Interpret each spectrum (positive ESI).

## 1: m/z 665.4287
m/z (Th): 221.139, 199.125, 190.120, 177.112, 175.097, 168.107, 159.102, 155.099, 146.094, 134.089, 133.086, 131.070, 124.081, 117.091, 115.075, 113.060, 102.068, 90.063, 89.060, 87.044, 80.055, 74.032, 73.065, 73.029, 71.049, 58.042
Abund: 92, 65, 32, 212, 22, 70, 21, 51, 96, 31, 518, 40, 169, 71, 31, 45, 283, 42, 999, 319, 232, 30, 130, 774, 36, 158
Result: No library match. No formula scored well. Small ions: 89.060 C4H9O2+, 87.044 C4H7O2+, 73.029 C3H5O2+. Often a marker: 89.060 (polyethylene glycol unit); isomers are possible. Retention time: 499 s.

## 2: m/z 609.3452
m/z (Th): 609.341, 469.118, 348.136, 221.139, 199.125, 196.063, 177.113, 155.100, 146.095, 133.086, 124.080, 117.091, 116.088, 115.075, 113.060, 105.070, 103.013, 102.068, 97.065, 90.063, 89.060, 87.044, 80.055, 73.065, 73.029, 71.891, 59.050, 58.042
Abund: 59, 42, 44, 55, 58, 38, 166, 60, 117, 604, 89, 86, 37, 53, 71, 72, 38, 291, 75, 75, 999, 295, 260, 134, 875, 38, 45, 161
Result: [M+Na]+ of C34H50O8, probably Cc1cc(CCC(=O)OCCOCCOCCOC(=O)CCc2cc(C)c(O)c(C(C)(C)C)c2)cc(C(C)(C)C)c1O. Likely class: Benzene and substituted derivatives. This ion alone may not settle the call. Estimated probability 0.75. Retention time: 503 s.
Peak assignments: 59.050 = C3H7O+; 73.029 = C3H5O2+; 73.065 = C4H9O+; 87.044 = C4H7O2+; 97.065 = C6H9O+; 105.070 = C8H9+; 113.060 = C6H9O2+; 115.075 = C6H11O2+; 117.091 = C6H13O2+; 609.341 = C34H50NaO8+ precursor

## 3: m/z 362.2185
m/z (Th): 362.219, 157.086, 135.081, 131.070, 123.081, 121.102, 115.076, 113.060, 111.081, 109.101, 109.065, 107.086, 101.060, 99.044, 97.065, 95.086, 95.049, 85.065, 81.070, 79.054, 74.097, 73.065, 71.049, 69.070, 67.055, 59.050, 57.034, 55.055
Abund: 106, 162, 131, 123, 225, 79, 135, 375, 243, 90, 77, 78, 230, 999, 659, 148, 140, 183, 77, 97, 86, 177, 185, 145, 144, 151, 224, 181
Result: C17H32NO7+; most likely C17H28O7 as [M+NH4]+. No structure assigned. Estimated probability 0.85. Retention time: 510 s.
Peak assignments: 55.055 = C4H7+; 57.034 = C3H5O+; 59.050 = C3H7O+; 67.055 = C5H7+; 69.070 = C5H9+; 71.049 = C4H7O+; 73.065 = C4H9O+; 79.054 = C6H7+; 81.070 = C6H9+; 85.065 = C5H9O+; 95.049 = C6H7O+; 95.086 = C7H11+; 97.065 = C6H9O+; 99.044 = C5H7O2+; 101.060 = C5H9O2+; 107.086 = C8H11+; 109.065 = C7H9O+; 109.101 = C8H13+; 111.081 = C7H11O+; 113.060 = C6H9O2+; 115.076 = C6H11O2+; 121.102 = C9H13+; 123.081 = C8H11O+; 131.070 = C6H11O3+; 135.081 = C9H11O+; 157.086 = C8H13O3+; 362.219 = C17H32NO7+ precursor

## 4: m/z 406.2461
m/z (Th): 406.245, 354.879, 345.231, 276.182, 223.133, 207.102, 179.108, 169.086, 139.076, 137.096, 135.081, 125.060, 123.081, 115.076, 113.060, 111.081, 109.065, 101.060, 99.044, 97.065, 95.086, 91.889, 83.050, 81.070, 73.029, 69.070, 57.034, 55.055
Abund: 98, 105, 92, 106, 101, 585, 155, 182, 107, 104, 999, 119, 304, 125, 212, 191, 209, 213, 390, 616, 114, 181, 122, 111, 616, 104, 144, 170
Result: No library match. Candidate ion formulas, none certain: C19H36NO8+, score 0.17. Small ions: 95.086 C7H11+, 81.070 C6H9+, 73.029 C3H5O2+, 69.070 C5H9+, 57.034 C3H5O+, 55.055 C4H7+. Retention time: 511 s.

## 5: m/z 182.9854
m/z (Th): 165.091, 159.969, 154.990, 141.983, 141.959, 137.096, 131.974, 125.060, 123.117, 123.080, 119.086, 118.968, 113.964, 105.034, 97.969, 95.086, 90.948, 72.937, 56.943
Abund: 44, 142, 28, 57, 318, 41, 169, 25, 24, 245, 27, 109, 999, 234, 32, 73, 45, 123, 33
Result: Likely inorganic or metal-containing ion. Estimated probability 0.80. Retention time: 515 s.

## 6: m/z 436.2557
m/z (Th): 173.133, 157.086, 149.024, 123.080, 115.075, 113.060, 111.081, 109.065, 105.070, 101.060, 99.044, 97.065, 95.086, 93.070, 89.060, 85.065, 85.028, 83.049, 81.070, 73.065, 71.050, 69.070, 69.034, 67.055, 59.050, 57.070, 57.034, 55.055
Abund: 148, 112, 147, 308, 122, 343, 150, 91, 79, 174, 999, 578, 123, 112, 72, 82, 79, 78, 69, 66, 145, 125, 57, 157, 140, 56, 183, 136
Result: Best ion formula, uncertain: C20H38NO9+. Estimated probability 0.89. Retention time: 518 s.
Peak assignments: 55.055 = C4H7+; 57.034 = C3H5O+; 57.070 = C4H9+; 59.050 = C3H7O+; 67.055 = C5H7+; 69.034 = C4H5O+; 69.070 = C5H9+; 71.050 = C4H7O+; 73.065 = C4H9O+; 81.070 = C6H9+; 83.049 = C5H7O+; 85.028 = C4H5O2+; 85.065 = C5H9O+; 89.060 = C4H9O2+; 93.070 = C7H9+; 95.086 = C7H11+; 97.065 = C6H9O+; 99.044 = C5H7O2+; 101.060 = C5H9O2+; 105.070 = C8H9+; 109.065 = C7H9O+; 111.081 = C7H11O+; 113.060 = C6H9O2+; 115.075 = C6H11O2+; 123.080 = C8H11O+; 149.024 = C8H5O3+; 157.086 = C8H13O3+; 173.133 = C13H17+

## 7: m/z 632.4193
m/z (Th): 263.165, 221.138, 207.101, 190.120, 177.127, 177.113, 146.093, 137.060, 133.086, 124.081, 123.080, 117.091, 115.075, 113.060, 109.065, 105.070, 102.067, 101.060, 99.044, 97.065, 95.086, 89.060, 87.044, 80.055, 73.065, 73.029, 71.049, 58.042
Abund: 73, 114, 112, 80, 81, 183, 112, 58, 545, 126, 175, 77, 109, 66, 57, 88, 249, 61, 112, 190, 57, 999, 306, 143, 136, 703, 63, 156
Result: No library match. Candidate ion formulas, none certain: C36H58NO8+, score 0.11. Small ions: 105.070 C8H9+, 95.086 C7H11+, 89.060 C4H9O2+, 87.044 C4H7O2+, 73.029 C3H5O2+. Often a marker: 89.060 (polyethylene glycol unit); isomers are possible. Retention time: 519 s.

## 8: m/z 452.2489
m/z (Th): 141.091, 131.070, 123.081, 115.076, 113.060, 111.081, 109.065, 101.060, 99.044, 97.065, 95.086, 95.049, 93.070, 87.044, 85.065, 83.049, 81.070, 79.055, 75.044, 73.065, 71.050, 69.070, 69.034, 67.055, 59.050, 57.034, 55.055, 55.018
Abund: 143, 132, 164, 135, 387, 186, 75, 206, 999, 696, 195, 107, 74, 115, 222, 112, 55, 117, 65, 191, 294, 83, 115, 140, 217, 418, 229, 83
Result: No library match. Candidate ion formulas, none certain: C20H38NO10+, score 0.35. Small ions: 95.086 C7H11+, 93.070 C7H9+, 87.044 C4H7O2+, 81.070 C6H9+, 79.055 C6H7+, 75.044 C3H7O2+, 69.070 C5H9+, 67.055 C5H7+, 59.050 C3H7O+, 57.034 C3H5O+, 55.055 C4H7+, 55.018 C3H3O+. Retention time: 520 s.

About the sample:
Acquired on: Q Exactive
Run type: blank
Dataset: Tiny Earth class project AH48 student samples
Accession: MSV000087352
